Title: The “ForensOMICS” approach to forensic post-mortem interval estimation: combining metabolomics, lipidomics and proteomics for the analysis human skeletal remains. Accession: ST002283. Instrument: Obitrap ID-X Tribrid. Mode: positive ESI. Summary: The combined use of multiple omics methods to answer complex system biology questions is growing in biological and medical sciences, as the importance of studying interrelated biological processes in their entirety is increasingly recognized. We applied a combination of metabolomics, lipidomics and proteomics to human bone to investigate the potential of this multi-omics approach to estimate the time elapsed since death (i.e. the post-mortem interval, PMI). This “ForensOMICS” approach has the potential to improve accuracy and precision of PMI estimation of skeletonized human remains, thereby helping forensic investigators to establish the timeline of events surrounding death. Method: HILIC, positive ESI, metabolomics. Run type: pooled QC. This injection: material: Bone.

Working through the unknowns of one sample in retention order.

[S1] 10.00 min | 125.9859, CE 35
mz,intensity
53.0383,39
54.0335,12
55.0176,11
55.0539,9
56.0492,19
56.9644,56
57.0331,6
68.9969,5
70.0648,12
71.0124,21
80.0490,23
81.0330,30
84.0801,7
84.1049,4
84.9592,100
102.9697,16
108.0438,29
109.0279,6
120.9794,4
No formula scored well. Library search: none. The spectrum may be mixed.

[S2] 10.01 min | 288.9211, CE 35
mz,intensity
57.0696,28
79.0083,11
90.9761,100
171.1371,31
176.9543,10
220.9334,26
No formula scored well. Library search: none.

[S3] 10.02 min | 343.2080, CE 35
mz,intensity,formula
70.0647,74,C4H8N+
113.0705,13,C5H9N2O+
115.0859,14,C5H11N2O+
162.8725,11,
229.1284,12,C9H17N4O3+ (C5H10N2O lost)
343.2082,100,C14H27N6O4+ precursor
Best ion formula, uncertain: C14H27N6O4+. Estimated probability 0.54.
Possible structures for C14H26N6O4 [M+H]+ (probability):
  NCCCC(N)C(=O)NC(CC(N)=O)C(=O)N1CCCC1C(N)=O (in silico): 0.11
  not listed: 0.89

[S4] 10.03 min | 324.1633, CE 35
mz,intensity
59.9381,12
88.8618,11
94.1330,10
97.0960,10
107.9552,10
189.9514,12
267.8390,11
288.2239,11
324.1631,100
Best ion formula, uncertain: C12H23N5NaO4+. Another ion of the same compound would help confirm this.

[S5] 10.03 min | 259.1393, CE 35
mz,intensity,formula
70.0647,100,C4H8N+ (C6H11N3O4 lost)
180.8284,29,
189.1087,25,
200.8026,27,
Likely formula C10H18N4O4 ([M+H]+, ion C10H19N4O4+). This scan alone may not settle the call. Estimated probability 0.89.
Possible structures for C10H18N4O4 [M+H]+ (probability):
  NC(=O)CNC(=O)C(CO)NC(=O)C1CCCN1 (in silico): 0.12
  NC(=O)CNC(=O)C1CCCN1C(=O)C(N)CO (in silico): 0.03
  not listed: 0.85

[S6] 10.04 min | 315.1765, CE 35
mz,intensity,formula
86.0596,57,C4H8NO+
90.0416,42,
131.0807,49,C5H11N2O2+ (C7H12N4O2 lost)
277.8474,47,
286.1111,37,
315.1761,100,C12H23N6O4+ precursor
Likely formula C12H22N6O4 ([M+H]+, ion C12H23N6O4+). Likely class: Carboxylic acids and derivatives. This scan alone may not settle the call. Estimated probability 0.83.
Possible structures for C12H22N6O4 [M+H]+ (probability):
  N=C(N)NCCCC(NC=O)C(=O)N1CC(O)CC1C(N)=O (in silico): 0.16
  not listed: 0.84

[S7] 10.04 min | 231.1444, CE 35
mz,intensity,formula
53.9156,42,
60.0145,38,
73.9812,40,
84.0804,100,C5H10N+ (C4H9N3O3 lost)
129.1016,76,C6H13N2O+ (C3H6N2O2 lost)
169.1512,38,
Likely formula C9H18N4O3 ([M+H]+, ion C9H19N4O3+). This scan alone may not settle the call. Estimated probability 0.74.

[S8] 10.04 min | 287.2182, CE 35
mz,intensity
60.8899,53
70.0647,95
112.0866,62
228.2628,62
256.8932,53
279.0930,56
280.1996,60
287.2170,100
Composition C12H27N6O2+; not identified further. This scan alone may not settle the call. Much of the strong signal is not assigned to this ion.

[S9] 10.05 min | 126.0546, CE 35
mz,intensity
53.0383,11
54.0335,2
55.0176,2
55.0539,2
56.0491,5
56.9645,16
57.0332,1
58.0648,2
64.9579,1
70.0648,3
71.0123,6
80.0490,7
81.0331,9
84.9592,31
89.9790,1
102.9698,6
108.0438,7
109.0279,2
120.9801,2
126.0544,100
Likely formula C6H7NO2 ([M+H]+, ion C6H8NO2+).

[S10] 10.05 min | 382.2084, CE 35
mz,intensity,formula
63.0762,9,
70.0647,46,C4H8N+
114.0536,9,C5H8NO2+
115.0747,9,C6H11O2+
115.0860,49,C5H11N2O+
120.8959,7,
155.0803,11,C7H11N2O2+
171.0758,7,C7H11N2O3+
172.1073,14,C7H14N3O2+
176.7891,8,
217.8791,8,
285.1547,35,C12H21N4O4+ (C5H7NO lost)
327.1594,8,
366.9033,9,
382.2081,100,C17H28N5O5+ precursor
Likely formula C17H27N5O5 ([M+H]+, ion C17H28N5O5+). Estimated probability 0.71.
Possible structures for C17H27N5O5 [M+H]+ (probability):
  NC(=O)C1CCCN1C(=O)CNC(=O)C1CC(O)CN1C(=O)C1CCCN1 (in silico): 0.16
  not listed: 0.84

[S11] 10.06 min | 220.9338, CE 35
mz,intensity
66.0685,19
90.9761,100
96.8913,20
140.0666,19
Reads as inorganic or metal-containing ion. Estimated probability 0.65.

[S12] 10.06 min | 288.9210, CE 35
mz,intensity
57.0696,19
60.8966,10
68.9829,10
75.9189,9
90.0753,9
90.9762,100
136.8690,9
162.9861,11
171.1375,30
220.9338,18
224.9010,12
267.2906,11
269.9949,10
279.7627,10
No formula scored well. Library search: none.

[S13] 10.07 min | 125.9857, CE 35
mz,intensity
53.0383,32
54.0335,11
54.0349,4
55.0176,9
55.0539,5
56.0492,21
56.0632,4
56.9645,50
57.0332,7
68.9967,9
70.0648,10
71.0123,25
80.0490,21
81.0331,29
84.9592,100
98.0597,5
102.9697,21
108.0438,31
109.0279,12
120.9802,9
No formula scored well. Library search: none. The spectrum may be mixed.

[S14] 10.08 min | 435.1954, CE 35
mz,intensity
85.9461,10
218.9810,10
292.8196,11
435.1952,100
Best ion formula, uncertain: C17H28N6NaO6+. Another ion of the same compound would help confirm this.

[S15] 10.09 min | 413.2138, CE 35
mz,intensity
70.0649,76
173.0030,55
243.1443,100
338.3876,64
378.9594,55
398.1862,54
Best ion formula, uncertain: C17H29N6O6+. This scan alone may not settle the call. Much of the strong signal is not assigned to this ion.

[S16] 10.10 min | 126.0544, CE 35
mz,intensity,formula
53.0382,10,C4H5+ (C2H3NO2 lost)
53.0396,2,
54.0336,4,C3H4N+ (C3H4O2 lost)
55.0175,1,C3H3O+ (C3H5NO lost)
55.0539,3,C4H7+ (C2HNO2 lost)
56.0491,5,C3H6N+ (C3H2O2 lost)
56.9644,18,
57.0332,2,C3H5O+ (C3H3NO lost)
68.9966,2,C3HO2+ (C3H7N lost)
70.0647,4,C4H8N+ (C2O2 lost)
71.0123,8,C3H3O2+ (C3H5N lost)
80.0490,5,C5H6N+ (CH2O2 lost)
81.0330,8,C5H5O+ (CH3NO lost)
84.9592,28,
93.9426,1,
98.0594,3,C5H8NO+ (CO lost)
102.9697,6,
108.0438,7,C6H6NO+ (H2O lost)
109.0278,2,C6H5O2+ (NH3 lost)
117.9223,2,
120.9805,2,
126.0543,100,C6H8NO2+ precursor
Likely formula C6H7NO2 ([M+H]+, ion C6H8NO2+). Estimated probability 0.80.
Possible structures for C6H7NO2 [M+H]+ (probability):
  7-methyl-4H-1,4-oxazepin-5-one, CC1=CC(=O)NC=CO1: 0.09
  2-methyl-4H-1,4-oxazepin-5-one, CC1=CNC(=O)C=CO1: 0.06
  Cc1occc(=O)c1N (in silico): 0.04
  2-methyl-1,4-oxazepin-6-ol, CC1=CN=CC(O)=CO1: 0.03
  Cc1c(N)occc1=O (in silico): 0.03
  not listed: 0.75
